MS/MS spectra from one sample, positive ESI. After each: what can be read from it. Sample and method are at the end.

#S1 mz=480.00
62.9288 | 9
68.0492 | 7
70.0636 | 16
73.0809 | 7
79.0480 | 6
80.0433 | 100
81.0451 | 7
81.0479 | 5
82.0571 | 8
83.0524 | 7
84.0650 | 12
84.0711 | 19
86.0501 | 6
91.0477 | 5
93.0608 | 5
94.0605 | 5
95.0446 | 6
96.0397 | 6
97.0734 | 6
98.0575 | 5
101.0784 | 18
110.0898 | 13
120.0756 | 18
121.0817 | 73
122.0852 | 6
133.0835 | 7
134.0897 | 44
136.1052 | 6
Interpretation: Reads as inorganic or metal-containing ion. A better scan would help confirm this. (p = 0.78). It comes off at 50 s.

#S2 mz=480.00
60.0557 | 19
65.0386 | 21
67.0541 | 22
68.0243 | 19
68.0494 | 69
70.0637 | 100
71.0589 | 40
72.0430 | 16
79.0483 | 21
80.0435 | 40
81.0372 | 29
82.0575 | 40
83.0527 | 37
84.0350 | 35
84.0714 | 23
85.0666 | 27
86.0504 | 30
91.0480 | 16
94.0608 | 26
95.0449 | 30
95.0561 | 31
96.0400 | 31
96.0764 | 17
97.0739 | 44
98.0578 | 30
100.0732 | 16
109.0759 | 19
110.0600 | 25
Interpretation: Reads as inorganic or metal-containing ion. A better scan would help confirm this. (p = 0.78). It comes off at 50 s.

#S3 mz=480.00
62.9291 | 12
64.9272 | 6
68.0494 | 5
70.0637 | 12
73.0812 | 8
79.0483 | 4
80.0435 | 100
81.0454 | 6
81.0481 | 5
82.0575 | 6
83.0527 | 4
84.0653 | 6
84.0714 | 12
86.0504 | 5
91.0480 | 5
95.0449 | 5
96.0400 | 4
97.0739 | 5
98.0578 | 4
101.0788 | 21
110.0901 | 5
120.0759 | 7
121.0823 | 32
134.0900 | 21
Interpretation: Reads as inorganic or metal-containing ion. A better scan would help confirm this. (p = 0.78). It comes off at 51 s.

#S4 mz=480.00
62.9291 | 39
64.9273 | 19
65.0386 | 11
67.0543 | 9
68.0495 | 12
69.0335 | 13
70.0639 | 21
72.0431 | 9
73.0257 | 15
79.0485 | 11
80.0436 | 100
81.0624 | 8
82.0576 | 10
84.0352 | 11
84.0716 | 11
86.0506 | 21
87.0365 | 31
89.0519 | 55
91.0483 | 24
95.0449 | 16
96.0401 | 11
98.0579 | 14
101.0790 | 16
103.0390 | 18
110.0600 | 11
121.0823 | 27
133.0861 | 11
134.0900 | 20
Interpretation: Reads as inorganic or metal-containing ion. A better scan would help confirm this. (p = 0.78). It comes off at 52 s.

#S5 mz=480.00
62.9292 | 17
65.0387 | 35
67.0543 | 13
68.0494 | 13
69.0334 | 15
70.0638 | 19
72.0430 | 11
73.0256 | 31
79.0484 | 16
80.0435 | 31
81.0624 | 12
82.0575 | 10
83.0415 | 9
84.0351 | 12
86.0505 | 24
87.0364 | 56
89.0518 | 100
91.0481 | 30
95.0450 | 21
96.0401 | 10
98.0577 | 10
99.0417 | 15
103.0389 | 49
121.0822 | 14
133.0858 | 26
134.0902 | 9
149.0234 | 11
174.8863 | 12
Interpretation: Reads as inorganic or metal-containing ion. A better scan would help confirm this. (p = 0.78). It comes off at 53 s.

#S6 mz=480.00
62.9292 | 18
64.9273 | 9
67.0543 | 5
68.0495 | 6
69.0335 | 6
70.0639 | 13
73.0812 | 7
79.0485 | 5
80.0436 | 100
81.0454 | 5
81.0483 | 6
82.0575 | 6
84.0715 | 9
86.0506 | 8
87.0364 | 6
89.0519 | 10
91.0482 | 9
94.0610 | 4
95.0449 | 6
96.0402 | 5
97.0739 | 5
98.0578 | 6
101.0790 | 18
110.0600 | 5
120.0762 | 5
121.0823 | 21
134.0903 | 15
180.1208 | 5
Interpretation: Reads as inorganic or metal-containing ion. A better scan would help confirm this. (p = 0.78). It comes off at 51 s.

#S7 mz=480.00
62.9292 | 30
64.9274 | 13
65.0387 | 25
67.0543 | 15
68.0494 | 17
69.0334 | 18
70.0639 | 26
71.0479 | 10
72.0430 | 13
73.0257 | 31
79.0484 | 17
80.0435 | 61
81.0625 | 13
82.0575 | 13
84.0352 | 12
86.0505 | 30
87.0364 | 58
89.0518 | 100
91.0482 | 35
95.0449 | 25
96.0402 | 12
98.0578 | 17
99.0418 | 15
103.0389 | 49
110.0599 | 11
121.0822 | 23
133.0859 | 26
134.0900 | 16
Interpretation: Reads as inorganic or metal-containing ion. A better scan would help confirm this. (p = 0.78). It comes off at 52 s.

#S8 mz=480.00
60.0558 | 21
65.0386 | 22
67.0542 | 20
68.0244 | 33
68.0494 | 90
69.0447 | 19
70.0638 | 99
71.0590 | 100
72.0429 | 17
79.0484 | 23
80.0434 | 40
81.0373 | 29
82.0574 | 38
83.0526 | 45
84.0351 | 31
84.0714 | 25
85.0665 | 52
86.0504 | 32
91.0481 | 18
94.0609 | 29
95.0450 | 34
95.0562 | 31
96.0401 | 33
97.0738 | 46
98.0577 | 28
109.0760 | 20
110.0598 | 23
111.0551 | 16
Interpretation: Reads as inorganic or metal-containing ion. A better scan would help confirm this. (p = 0.78). It comes off at 49 s.

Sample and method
Source given for the study: Water
Material: drinking water passive sampler extract
Method: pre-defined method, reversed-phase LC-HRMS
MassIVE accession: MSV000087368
